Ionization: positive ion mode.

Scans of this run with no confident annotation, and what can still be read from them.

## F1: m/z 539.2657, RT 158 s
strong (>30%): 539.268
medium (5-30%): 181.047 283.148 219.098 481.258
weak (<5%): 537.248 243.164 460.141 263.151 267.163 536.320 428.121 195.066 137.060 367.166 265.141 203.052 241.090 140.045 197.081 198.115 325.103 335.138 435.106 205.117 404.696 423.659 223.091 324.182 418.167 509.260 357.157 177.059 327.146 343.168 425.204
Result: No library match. No formula scored well. Small ions: 140.045 C5H6N3O2+, 137.060 C8H9O2+.

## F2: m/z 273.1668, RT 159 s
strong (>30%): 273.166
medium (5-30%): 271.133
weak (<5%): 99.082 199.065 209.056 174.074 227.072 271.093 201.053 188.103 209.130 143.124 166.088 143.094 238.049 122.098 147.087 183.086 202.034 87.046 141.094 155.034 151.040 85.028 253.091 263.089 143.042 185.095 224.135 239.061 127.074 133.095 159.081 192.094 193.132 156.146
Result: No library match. No formula scored well.

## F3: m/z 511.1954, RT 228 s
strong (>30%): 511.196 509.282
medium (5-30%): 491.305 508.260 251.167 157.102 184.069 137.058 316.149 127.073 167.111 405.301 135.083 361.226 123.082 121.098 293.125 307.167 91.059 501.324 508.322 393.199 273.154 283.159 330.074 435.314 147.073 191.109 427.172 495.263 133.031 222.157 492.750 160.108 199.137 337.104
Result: Ion formula probably C26H32NaO9+. A better scan would help confirm this.

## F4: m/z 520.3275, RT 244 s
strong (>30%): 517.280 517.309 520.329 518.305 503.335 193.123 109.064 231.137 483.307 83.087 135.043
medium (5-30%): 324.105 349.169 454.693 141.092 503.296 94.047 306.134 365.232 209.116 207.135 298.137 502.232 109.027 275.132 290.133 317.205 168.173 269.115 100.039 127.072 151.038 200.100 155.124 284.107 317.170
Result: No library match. No formula scored well. Small ions: 109.064 C7H9O+, 100.039 C4H6NO2+.

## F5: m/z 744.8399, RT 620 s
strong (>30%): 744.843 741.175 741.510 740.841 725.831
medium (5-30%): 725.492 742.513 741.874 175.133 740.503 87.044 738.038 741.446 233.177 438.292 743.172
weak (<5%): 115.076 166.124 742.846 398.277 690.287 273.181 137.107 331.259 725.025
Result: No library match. No formula scored well. Small ions: 115.076 C6H11O2+, 87.044 C4H7O2+.
